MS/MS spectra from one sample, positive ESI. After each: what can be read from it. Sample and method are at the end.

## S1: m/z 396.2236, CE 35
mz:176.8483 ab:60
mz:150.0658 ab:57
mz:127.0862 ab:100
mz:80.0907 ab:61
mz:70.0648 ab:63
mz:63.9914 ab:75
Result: Ion C18H30N5O5+, likely [M+H]+ of C18H29N5O5; structure open. Likely class: Carboxylic acids and derivatives. This scan alone may not settle the call. (p = 0.89). Elutes at 586 s.
Assigned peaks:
  150.0658 C7H8N3O+
  127.0862 C6H11N2O+
  70.0648 C4H8N+
Ranked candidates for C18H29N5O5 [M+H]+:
  0.12 NCC(=O)N1CCCC1C(=O)N1CC(O)CC1C(=O)NCC(=O)N1CCCC1 (in silico)
  0.88 none of these

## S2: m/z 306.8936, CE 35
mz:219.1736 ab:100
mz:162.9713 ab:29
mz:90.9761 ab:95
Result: Reads as inorganic or metal-containing ion. This scan alone may not settle the call. (p = 0.78). Elutes at 587 s.

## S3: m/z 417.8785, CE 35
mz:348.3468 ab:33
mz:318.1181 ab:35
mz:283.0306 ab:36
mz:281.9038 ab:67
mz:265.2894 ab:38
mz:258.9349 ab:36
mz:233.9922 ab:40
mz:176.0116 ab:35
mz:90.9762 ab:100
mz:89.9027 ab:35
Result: Reads as inorganic or metal-containing ion. This scan alone may not settle the call. (p = 0.78). Elutes at 588 s.

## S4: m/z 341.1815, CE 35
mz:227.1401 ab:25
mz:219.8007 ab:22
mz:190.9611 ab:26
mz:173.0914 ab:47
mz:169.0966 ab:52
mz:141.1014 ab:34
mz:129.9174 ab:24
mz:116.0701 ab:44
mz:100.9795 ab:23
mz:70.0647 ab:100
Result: Ion C15H25N4O5+, likely [M+H]+ of C15H24N4O5; structure open. Likely class: Polypeptides. This scan alone may not settle the call. (p = 0.93). Elutes at 590 s.
Assigned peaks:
  227.1401 C14H17N3+•
  173.0914 C7H13N2O3+
  169.0966 C8H13N2O2+
  141.1014 C7H13N2O+
  116.0701 C5H10NO2+
  70.0647 C4H8N+
Ranked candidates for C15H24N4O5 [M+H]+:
  0.21 CC(NC(=O)C1CCCN1)C(=O)NCC(=O)N1CCCC1C(=O)O (in silico)
  0.79 none of these

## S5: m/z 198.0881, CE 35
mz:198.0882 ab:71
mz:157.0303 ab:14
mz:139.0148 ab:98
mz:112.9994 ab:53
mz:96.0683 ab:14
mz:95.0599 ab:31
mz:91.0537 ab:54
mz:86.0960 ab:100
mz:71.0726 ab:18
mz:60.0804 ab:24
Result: Composition C6H17NO4P+; not identified further. (p = 1.00). Elutes at 590 s.
Assigned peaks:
  198.0882 C6H17NO4P+ (precursor)
  139.0148 C3H8O4P+ (C3H9N lost)
  112.9994 CH6O4P+ (C5H11N lost)
  86.0960 C5H12N+
  60.0804 C3H10N+
Ranked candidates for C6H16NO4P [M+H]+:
  0.30 2-[hydroxy(methoxy)phosphoryl]oxyethyl-trimethylazanium, COP(=O)([O-])OCC[N+](C)(C)C
  0.70 none of these

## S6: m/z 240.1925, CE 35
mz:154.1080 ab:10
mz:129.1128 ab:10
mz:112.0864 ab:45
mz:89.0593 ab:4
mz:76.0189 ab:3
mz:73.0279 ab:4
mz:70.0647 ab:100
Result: Tentative composition C10H22N7+. (p = 0.57). Elutes at 601 s.
Assigned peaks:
  154.1080 C6H12N5+ (C4H10N2 lost)
  129.1128 C5H13N4+
  112.0864 C5H10N3+
  70.0647 C4H8N+
Ranked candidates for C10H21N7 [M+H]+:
  0.06 C1CNC(NCCNCCNC2=NCCN2)=N1
  0.04 NCCN1CCN=C1NCCN1CCN=C1N
  0.90 none of these

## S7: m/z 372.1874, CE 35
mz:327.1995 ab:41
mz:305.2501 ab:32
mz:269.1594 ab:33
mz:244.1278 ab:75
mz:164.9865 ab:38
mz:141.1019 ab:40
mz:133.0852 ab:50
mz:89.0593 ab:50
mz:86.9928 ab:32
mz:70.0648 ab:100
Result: Ion C15H26N5O6+, likely [M+H]+ of C15H25N5O6; structure open. Likely class: Polypeptides. This scan alone may not settle the call. (p = 0.91) The spectrum may be mixed. Elutes at 601 s.
Assigned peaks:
  269.1594 C12H21N4O3+
  244.1278 C10H18N3O4+
  141.1019 C7H13N2O+
  133.0852 C6H13O3+
  89.0593 C4H9O2+
  70.0648 C4H8N+
Ranked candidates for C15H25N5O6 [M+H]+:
  0.19 CC(N)C(=O)NCC(=O)N1CCCC1C(=O)NC(C)C(=O)NCC(=O)O (in silico)
  0.81 none of these

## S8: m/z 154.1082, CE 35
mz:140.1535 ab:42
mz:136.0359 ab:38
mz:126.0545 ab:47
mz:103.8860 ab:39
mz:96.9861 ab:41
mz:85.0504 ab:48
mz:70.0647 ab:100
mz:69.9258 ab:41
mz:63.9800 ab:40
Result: Ion C6H12N5+, likely [M+H]+ of C6H11N5; structure open. Some main peaks are unassigned, so the spectrum may be mixed. Elutes at 603 s.

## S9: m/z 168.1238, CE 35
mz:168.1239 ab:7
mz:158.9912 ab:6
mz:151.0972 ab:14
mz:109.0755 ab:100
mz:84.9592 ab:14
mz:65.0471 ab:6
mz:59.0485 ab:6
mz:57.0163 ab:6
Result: Losses from the precursor: NH3 to 151.0972. Elutes at 609 s.

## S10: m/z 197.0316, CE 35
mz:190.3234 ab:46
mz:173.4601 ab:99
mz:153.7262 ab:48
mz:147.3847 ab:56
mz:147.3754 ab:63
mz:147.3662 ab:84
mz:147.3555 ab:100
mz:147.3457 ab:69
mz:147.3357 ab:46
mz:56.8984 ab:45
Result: Composition C6H10KN2O3+; not identified further. This ion alone may not settle the call. Some main peaks are unassigned, so the spectrum may be mixed. Elutes at 609 s.

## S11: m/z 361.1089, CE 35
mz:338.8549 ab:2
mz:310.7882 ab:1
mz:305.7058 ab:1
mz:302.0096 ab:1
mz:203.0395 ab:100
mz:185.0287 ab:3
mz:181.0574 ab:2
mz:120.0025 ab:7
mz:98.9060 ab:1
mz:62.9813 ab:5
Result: Unknown. Elutes at 610 s.

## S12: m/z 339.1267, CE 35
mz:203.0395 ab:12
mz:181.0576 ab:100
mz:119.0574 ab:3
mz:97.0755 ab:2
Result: Likely 5-hydroxyectoine, CC1=NC(C(=O)O)C(O)CN1 (C6H10N2O3, [2M+Na]+). Likely class: Carboxylic acids and derivatives. This ion alone may not settle the call. (p = 0.86). Elutes at 610 s.
Assigned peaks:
  203.0395 C5H7N4O5+
  181.0576 C6H10N2NaO3+

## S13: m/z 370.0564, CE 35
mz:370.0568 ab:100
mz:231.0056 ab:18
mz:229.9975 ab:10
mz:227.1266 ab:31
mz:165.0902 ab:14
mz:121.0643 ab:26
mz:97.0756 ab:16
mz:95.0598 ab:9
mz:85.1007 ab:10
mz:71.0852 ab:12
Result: Unassigned. Elutes at 610 s.

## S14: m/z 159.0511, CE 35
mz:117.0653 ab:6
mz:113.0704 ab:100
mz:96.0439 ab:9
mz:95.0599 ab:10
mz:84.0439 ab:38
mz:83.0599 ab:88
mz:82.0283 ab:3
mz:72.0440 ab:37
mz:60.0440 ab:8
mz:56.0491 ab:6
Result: No confident match or formula. The spectrum may be mixed. Elutes at 611 s.

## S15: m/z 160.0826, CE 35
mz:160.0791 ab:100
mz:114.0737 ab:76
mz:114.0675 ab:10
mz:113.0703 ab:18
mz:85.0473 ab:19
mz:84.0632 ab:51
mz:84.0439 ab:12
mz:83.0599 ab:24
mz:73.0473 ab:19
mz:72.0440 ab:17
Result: Unknown. The spectrum may be mixed. Elutes at 612 s.

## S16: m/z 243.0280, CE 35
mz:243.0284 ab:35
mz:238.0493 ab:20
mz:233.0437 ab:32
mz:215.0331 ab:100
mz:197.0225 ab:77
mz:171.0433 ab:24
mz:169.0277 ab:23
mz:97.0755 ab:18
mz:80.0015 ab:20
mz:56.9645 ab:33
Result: Tentative composition C13H7O5+. (p = 0.88). Elutes at 612 s.
Assigned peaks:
  243.0284 C13H7O5+ (precursor)
  215.0331 C12H7O4+ (CO lost)
  171.0433 C11H7O2+ (C2O3 lost)
Ranked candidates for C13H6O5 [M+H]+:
  0.11 1,3-dioxobenzo[f][2]benzofuran-6-carboxylic acid, O=C(O)c1ccc2cc3c(cc2c1)C(=O)OC3=O
  0.04 2-oxo-6-(3-oxoprop-1-ynyl)chromene-3-carboxylic acid, O=CC#Cc1ccc2oc(=O)c(C(=O)O)cc2c1
  0.85 none of these

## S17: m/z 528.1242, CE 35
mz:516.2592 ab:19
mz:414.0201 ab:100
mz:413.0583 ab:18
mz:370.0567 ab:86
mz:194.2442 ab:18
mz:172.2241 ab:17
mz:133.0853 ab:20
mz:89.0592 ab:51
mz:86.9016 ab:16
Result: No confident match or formula. The spectrum may be mixed. Elutes at 612 s.

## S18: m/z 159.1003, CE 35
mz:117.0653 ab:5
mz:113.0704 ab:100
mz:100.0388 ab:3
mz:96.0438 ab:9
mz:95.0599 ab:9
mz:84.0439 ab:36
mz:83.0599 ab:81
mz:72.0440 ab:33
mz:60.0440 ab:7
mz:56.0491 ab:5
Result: No confident match or formula. The spectrum may be mixed. Elutes at 612 s.

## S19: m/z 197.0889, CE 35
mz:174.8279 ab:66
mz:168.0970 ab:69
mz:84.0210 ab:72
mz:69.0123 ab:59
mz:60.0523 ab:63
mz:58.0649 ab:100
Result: Tentative composition C7H14N2NaO3+. This scan alone may not settle the call. Some main peaks are unassigned, so the spectrum may be mixed. Elutes at 616 s.

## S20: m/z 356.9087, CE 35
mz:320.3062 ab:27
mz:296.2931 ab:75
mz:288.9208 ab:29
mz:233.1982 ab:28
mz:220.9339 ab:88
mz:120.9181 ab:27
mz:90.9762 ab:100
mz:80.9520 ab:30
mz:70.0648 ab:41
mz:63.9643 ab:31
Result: Reads as inorganic or metal-containing ion. (p = 0.65). Elutes at 620 s.

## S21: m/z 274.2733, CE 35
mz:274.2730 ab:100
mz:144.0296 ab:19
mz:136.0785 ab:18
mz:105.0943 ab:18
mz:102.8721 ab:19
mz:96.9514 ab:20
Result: Tentative composition C16H36NO2+. Elutes at 622 s.

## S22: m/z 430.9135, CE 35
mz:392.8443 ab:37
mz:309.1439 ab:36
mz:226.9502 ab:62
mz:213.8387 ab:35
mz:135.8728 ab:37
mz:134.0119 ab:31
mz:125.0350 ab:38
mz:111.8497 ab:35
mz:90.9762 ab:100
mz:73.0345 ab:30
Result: Reads as inorganic or metal-containing ion. (p = 0.65). Elutes at 622 s.

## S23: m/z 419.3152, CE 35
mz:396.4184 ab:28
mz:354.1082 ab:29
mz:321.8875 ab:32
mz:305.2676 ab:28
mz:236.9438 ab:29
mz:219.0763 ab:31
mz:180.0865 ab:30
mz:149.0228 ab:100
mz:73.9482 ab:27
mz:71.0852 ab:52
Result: Composition C26H43O4+; not identified further. This scan alone may not settle the call. Some main peaks are unassigned, so the spectrum may be mixed. Elutes at 623 s.

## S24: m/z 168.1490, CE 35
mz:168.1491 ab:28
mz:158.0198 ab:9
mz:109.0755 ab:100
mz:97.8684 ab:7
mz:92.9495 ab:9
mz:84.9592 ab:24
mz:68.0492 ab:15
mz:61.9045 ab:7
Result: Ion C9H18N3+, likely [M+H]+ of C9H17N3; structure open. (p = 0.85). Elutes at 626 s.
Assigned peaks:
  168.1491 C9H18N3+ (precursor)
  109.0755 C6H9N2+ (C3H9N lost)
  68.0492 C4H6N+

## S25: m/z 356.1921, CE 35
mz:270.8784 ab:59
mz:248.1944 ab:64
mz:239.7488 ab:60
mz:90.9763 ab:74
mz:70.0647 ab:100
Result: Composition C15H26N5O5+; not identified further. This scan alone may not settle the call. Some main peaks are unassigned, so the spectrum may be mixed. Elutes at 631 s.

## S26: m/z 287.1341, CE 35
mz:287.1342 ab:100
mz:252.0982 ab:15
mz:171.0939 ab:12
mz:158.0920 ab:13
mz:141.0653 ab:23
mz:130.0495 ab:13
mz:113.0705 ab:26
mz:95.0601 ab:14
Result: Tentative composition C11H19N4O5+. (p = 0.86). Elutes at 640 s.
Assigned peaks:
  287.1342 C11H19N4O5+ (precursor)
  158.0920 C6H12N3O2+
  141.0653 C6H9N2O2+
  130.0495 C5H8NO3+
  113.0705 C5H9N2O+
  95.0601 C5H7N2+

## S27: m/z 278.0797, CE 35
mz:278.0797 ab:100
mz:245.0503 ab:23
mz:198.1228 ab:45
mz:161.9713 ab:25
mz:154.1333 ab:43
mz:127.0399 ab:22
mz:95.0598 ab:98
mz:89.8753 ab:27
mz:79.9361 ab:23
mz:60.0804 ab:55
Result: Ion C9H16N3O5S+, likely [M]+ of C9H16N3O5S; structure open. Likely class: Carboxylic acids and derivatives. (p = 0.88). Elutes at 647 s.
Assigned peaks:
  278.0797 C9H16N3O5S+ (precursor)
  198.1228 C9H16N3O2+ (SO3 lost)
  161.9713 C3H2N2O4S+•
  154.1333 C8H16N3+
  95.0598 C5H7N2+
  60.0804 C3H10N+
Ranked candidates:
  0.15 C[N+](C)(C)C(Cc1cnc(S(=O)(=O)O)[nH]1)C(=O)[O-] as [M]+
  0.09 C[N+](C)(C)C(Cc1cn(S(=O)(=O)O)cn1)C(=O)O as [M]+ (in silico)
  0.76 none of these

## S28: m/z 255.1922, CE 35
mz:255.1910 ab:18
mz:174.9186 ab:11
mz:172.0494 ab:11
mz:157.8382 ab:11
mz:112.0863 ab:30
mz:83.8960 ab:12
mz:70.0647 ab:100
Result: Not annotated. Elutes at 651 s.

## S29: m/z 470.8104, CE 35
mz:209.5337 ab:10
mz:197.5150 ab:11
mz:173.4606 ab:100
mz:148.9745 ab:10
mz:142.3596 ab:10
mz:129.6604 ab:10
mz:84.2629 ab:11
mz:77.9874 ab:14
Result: Reads as inorganic or metal-containing ion. This scan alone may not settle the call. (p = 0.78) The spectrum may be mixed. Elutes at 656 s.

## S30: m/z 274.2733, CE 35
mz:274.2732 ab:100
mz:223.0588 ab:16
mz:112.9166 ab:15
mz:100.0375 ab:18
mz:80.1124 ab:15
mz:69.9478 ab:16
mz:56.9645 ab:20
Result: Tentative composition C16H36NO2+. Some main peaks are unassigned, so the spectrum may be mixed. Elutes at 658 s.

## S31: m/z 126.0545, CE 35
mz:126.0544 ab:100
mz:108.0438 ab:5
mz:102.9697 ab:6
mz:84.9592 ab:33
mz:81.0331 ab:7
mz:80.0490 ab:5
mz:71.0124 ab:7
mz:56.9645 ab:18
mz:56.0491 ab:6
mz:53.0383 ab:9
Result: Ion C6H8NO2+, likely [M+H]+ of C6H7NO2; structure open. Elutes at 659 s.

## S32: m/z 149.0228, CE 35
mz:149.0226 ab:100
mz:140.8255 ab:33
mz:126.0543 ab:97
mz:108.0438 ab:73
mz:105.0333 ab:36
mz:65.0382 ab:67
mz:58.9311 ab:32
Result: Tentative composition C8H5O3+. The spectrum may be mixed. Elutes at 660 s.

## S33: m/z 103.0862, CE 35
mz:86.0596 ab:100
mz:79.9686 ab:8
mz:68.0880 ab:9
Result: Ion C4H11N2O+, likely [M+H]+ of C4H10N2O; structure open. (p = 0.89). Elutes at 661 s.
Assigned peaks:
  86.0596 C4H8NO+ (NH3 lost)
Ranked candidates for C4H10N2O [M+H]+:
  0.37 N-(2-Aminoethyl)acetamide, CC(=O)NCCN
  0.14 Gabamide, NCCCC(N)=O
  0.49 none of these

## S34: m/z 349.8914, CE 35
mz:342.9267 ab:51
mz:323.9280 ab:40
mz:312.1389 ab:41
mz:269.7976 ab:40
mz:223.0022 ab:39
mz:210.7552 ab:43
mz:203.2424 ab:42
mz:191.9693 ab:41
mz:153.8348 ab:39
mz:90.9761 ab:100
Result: Reads as inorganic or metal-containing ion. (p = 0.65). Elutes at 669 s.

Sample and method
Sample origin: Homo sapiens
Acquired on: Obitrap ID-X Tribrid
Sample: method: HILIC, positive ESI, metabolomics; clinical group: deceased body donor; decomposition stage: Skeletonised; material: tibial bone; time: 219 days post-mortem
Title: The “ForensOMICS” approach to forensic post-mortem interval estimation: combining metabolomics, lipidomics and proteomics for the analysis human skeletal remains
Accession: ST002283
